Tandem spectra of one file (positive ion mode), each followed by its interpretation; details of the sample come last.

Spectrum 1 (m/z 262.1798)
201.1122[3] | 229.1458[20] <C15H19NO+•> | 244.1685[62] <C16H22NO+> | 245.1720[12] | 262.1790[100] <C16H24NO2+ precursor>
Call: Likely formula C16H23NO2 ([M+H]+, ion C16H24NO2+). A better scan would help confirm this. (p = 0.80). Retention time: 341 s.

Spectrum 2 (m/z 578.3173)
107.0833[6] | 117.0685[8] | 131.0866[17] | 132.0900[7] | 145.0995[23] | 146.1078[6] | 159.1181[9] | 201.1622[100] <C15H21+> | 202.1674[8] | 261.1830[28] <C17H25O2+> | 500.2906[6] | 501.2698[39] <C25H41O10+> | 502.2706[20] | 523.2520[11]
Call: Ion formula probably C27H48NO12+. A better scan would help confirm this. (p = 0.81). Retention time: 341 s.

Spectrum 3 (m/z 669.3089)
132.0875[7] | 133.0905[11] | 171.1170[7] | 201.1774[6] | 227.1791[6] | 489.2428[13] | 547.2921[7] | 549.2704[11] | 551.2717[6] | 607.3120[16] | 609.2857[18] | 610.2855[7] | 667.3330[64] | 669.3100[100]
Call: Ion formula probably C31H50NaO14+. Retention time: 341 s.

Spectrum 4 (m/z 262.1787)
159.0679[4] | 186.0914[3] | 188.1112[7] | 204.1432[3] | 214.1262[8] | 229.1468[28] <C15H19NO+•> | 230.1497[12] | 244.1683[65] <C16H22NO+> | 245.1275[4] | 245.1709[3] | 247.1439[3] | 260.2852[3] | 262.1793[100] <C16H24NO2+ precursor>
Call: Likely formula C16H23NO2 ([M+H]+, ion C16H24NO2+). A better scan would help confirm this. (p = 0.77). Retention time: 342 s.

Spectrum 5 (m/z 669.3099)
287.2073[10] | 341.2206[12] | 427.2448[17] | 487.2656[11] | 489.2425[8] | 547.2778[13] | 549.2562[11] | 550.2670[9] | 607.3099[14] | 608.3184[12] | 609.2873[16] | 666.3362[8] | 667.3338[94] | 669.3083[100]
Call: Ion formula probably C31H50NaO14+. A better scan would help confirm this. Retention time: 342 s.

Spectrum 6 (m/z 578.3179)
131.0853[20] <C10H11+> | 135.1158[18] <C10H15+> | 145.1005[36] <C11H13+> | 159.1138[15] | 177.1126[15] <C8H17O4+> | 201.1627[100] <C15H21+> | 202.1655[33] | 261.1878[23] | 319.2189[27] | 439.2658[17] <C24H39O7+> | 441.2430[20] | 499.2963[14] | 501.2721[63] | 521.2698[18]
Call: Ion formula probably C27H48NO12+. (p = 0.63). Retention time: 342 s.

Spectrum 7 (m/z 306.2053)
113.0580[5] | 173.0843[4] | 189.1088[6] | 214.1242[5] | 229.1446[22] <C15H19NO+•> | 244.1686[100] <C16H22NO+> | 245.1738[13] | 291.2475[4] | 306.2065[76] <C18H28NO3+ precursor>
Call: Likely formula C18H27NO3 ([M+H]+, ion C18H28NO3+). (p = 0.78). Retention time: 343 s.

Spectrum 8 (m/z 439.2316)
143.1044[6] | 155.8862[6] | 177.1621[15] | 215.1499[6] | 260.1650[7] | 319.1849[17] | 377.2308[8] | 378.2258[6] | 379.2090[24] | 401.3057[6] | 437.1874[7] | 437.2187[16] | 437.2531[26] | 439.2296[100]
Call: Ion formula probably C21H36NaO8+. A better scan would help confirm this. Retention time: 343 s.

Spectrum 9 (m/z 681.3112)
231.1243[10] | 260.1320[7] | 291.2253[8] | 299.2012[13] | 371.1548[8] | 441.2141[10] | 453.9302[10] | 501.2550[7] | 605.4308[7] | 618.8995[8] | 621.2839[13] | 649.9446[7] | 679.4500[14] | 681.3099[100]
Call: Ion formula probably C32H50NaO14+. A better scan would help confirm this. Retention time: 343 s.

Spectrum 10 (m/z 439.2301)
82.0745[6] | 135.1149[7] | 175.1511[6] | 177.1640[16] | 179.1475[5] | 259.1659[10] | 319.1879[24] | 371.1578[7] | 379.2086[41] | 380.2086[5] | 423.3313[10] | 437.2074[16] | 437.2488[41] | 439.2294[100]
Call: Ion formula probably C21H36NaO8+. Retention time: 344 s.

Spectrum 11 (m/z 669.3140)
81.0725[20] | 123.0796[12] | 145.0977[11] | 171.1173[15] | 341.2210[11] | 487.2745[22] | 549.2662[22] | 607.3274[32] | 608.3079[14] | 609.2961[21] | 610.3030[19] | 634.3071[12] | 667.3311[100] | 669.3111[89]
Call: Ion formula probably C31H50NaO14+. A better scan would help confirm this. Retention time: 344 s.

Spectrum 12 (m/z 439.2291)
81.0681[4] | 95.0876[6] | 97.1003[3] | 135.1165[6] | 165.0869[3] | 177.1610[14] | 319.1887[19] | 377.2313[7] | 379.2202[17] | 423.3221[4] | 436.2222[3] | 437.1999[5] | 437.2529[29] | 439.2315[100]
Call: Ion formula probably C21H36NaO8+. A better scan would help confirm this. Retention time: 344 s.

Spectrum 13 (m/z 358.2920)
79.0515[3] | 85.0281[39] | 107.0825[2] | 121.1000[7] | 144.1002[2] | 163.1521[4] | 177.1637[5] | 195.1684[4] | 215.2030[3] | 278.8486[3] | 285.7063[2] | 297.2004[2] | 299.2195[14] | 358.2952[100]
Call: Losses from the precursor: C3H9N to 299.2195. Fragments with one fitting formula: 85.0281 C4H5O2+. Retention time: 345 s.

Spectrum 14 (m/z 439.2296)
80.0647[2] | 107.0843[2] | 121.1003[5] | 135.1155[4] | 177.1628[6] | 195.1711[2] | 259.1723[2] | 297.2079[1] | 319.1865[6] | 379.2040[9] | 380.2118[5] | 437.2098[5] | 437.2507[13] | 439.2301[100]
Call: Ion formula probably C21H36NaO8+. A better scan would help confirm this. Retention time: 345 s.

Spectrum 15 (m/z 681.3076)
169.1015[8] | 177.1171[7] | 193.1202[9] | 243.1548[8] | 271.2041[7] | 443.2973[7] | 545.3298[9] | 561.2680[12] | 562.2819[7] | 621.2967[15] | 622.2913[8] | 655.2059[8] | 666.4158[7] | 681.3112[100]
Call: Ion formula probably C32H50NaO14+. A better scan would help confirm this. Retention time: 346 s.

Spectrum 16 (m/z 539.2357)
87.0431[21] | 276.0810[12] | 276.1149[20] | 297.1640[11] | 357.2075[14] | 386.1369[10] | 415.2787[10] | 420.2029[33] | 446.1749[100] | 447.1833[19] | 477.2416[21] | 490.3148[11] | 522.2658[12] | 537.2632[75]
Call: Fragments with one fitting formula: 87.0431 C4H7O2+. Retention time: 346 s.

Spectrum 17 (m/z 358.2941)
79.0539[2] <C6H7+> | 81.0691[3] <C6H9+> | 85.0278[33] <C4H5O2+> | 93.0695[3] <C7H9+> | 95.0842[4] | 97.1016[3] <C7H13+> | 121.1001[14] <C9H13+> | 135.1132[3] | 144.0968[2] | 177.1620[11] | 237.1860[9] | 299.2207[8] <C17H31O4+> | 320.7623[2] | 358.2943[100] <C20H40NO4+ precursor>
Call: Ion formula probably C20H40NO4+. Class: Fatty Acyls. (p = 0.83). Retention time: 347 s.

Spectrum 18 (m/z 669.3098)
133.0861[5] <C6H13O3+> | 143.0840[5] | 157.0995[5] | 227.1791[17] <C17H23+> | 228.1860[5] <C17H24+•> | 287.1943[5] | 345.2108[4] | 489.2485[8] | 549.2684[16] | 550.2723[4] | 609.2902[23] | 610.2932[9] | 667.3294[14] | 669.3089[100] <C31H50NaO14+ precursor>
Call: Ion formula probably C31H50NaO14+. (p = 0.71). Retention time: 348 s.

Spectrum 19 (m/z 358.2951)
85.0278[35] <C4H5O2+> | 95.0857[2] <C7H11+> | 121.0999[3] <C9H13+> | 177.1673[10] | 196.1637[2] | 197.1911[5] | 229.1042[2] | 237.1798[4] | 299.2216[5] <C17H31O4+> | 300.2251[3] | 358.2953[100] <C20H40NO4+ precursor>
Call: Ion formula probably C20H40NO4+. (p = 0.86). Retention time: 348 s.

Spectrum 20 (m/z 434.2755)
81.0696[13] <C6H9+> | 93.0701[12] <C7H9+> | 95.0848[23] <C7H11+> | 107.0834[16] | 121.1013[45] <C9H13+> | 149.1295[12] | 177.1613[100] | 178.1656[18] | 185.0737[17] | 237.1818[16] | 297.2055[57] <C17H29O4+> | 355.2437[14] | 357.2252[72] <C19H33O6+> | 358.2290[16]
Call: Likely formula C21H36O8 ([M+NH4]+, ion C21H40NO8+). A better scan would help confirm this. (p = 0.92). Retention time: 348 s.
Ranked candidates for C21H36O8 [M+NH4]+: 18% [7-acetyloxy-4,4-bis(3-acetyloxypropyl)heptyl] acetate, CC(=O)OCCCC(CCCOC(C)=O)(CCCOC(C)=O)CCCOC(C)=O; 3% [(2S,3S,4R)-2,3,4-triacetyloxytridecyl] acetate, CCCCCCCCCC(OC(C)=O)C(OC(C)=O)C(COC(C)=O)OC(C)=O; 79% something else

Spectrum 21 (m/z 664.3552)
95.0866[18] | 121.1029[17] | 143.0846[17] <C11H11+> | 171.1165[18] <C13H15+> | 227.1791[100] <C17H23+> | 287.1966[36] | 347.2183[19] | 375.1710[13] | 489.2437[16] | 527.2812[16] <C27H43O10+> | 587.3041[47] <C29H47O12+> | 588.3119[28] <C29H48O12+•> | 609.2886[14] | 664.3577[30] <C31H54NO14+ precursor>
Call: Ion formula probably C31H54NO14+. This ion alone may not settle the call. (p = 0.77). Retention time: 349 s.

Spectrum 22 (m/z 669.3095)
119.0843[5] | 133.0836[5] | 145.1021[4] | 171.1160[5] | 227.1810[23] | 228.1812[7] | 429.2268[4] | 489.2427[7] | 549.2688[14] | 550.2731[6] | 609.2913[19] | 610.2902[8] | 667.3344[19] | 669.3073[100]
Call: Ion formula probably C31H50NaO14+. A better scan would help confirm this. Retention time: 349 s.

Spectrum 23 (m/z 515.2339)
237.0946[10] <C16H12FN+•> | 238.1013[18] <C16H13FN+> | 250.1040[9] | 264.0783[7] | 306.1292[10] <C20H17FNO+> | 320.1456[15] <C21H19FNO+> | 338.1528[40] | 339.1566[12] | 380.2013[86] | 381.2034[19] | 406.1822[29] <C25H25FNO3+> | 407.1881[12] | 408.1884[7] | 515.2316[100] <C31H32FN2O4+ precursor>
Call: Likely formula C31H31FN2O4 ([M+H]+, ion C31H32FN2O4+). (p = 0.82). Retention time: 349 s.
Ranked candidates for C31H31FN2O4 [M+H]+: 16% CC(C)c1c(C(=O)Nc2ccc(O)cc2)c(-c2ccccc2)c(-c2ccc(F)cc2)n1CCCCC(=O)O (in silico); 84% something else

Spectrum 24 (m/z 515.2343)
237.0941[6] | 238.1012[13] <C16H13FN+> | 250.1016[4] <C17H13FN+> | 306.1301[6] <C20H17FNO+> | 320.1444[7] | 338.1545[25] | 339.1554[4] | 346.1258[4] | 380.2012[61] | 381.2043[16] | 394.1811[4] | 406.1801[30] | 407.1881[8] | 515.2348[100] <C31H32FN2O4+ precursor>
Call: Likely formula C31H31FN2O4 ([M+H]+, ion C31H32FN2O4+). (p = 0.83). Retention time: 350 s.
Ranked candidates for C31H31FN2O4 [M+H]+: 16% CC(C)c1c(C(=O)Nc2ccc(O)cc2)c(-c2ccccc2)c(-c2ccc(F)cc2)n1CCCCC(=O)O (in silico); 84% something else

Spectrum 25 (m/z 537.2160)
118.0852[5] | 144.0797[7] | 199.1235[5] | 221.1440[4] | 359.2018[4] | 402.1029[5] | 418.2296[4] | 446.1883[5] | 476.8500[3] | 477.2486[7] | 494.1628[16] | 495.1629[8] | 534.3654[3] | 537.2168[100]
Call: Ion formula probably C31H31FN2NaO4+. This ion alone may not settle the call. Retention time: 350 s.

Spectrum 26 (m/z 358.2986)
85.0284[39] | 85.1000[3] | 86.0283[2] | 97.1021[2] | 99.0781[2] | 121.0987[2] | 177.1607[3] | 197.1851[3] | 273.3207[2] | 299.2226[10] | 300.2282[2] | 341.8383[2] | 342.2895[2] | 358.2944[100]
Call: Fragments with one fitting formula: 85.1000 C6H13+, 85.0284 C4H5O2+. Retention time: 350 s.

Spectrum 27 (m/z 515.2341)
237.0952[6] | 238.1022[12] <C16H13FN+> | 250.1021[4] <C17H13FN+> | 306.1283[7] | 320.1456[8] <C21H19FNO+> | 338.1542[22] | 339.1593[4] | 346.1227[4] <C22H17FNO2+> | 380.2016[58] | 381.2058[16] | 394.1827[6] | 406.1803[28] | 407.1854[9] | 515.2344[100] <C31H32FN2O4+ precursor>
Call: Likely formula C31H31FN2O4 ([M+H]+, ion C31H32FN2O4+). (p = 0.82). Retention time: 351 s.
Ranked candidates for C31H31FN2O4 [M+H]+: 16% CC(C)c1c(C(=O)Nc2ccc(O)cc2)c(-c2ccccc2)c(-c2ccc(F)cc2)n1CCCCC(=O)O (in silico); 84% something else

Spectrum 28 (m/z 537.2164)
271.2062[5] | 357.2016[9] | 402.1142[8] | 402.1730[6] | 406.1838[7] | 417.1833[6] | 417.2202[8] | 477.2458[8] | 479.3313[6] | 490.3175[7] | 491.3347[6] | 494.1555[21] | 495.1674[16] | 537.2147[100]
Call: Ion formula probably C31H31FN2NaO4+. This ion alone may not settle the call. Retention time: 351 s.

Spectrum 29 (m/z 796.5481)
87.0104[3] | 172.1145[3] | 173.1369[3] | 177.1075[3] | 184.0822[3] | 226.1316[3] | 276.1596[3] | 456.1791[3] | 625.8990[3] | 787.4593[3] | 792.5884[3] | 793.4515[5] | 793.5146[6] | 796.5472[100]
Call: Ion formula probably C42H80NNaO9P+. This ion alone may not settle the call. Retention time: 353 s.

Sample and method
Sample origin: Homo sapiens
Instrument: maXis
Study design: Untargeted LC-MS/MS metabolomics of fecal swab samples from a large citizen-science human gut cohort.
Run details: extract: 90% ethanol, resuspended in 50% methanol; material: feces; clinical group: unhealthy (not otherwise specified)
Study: AmericanGut3K dataset
Tags: Fecal
MassIVE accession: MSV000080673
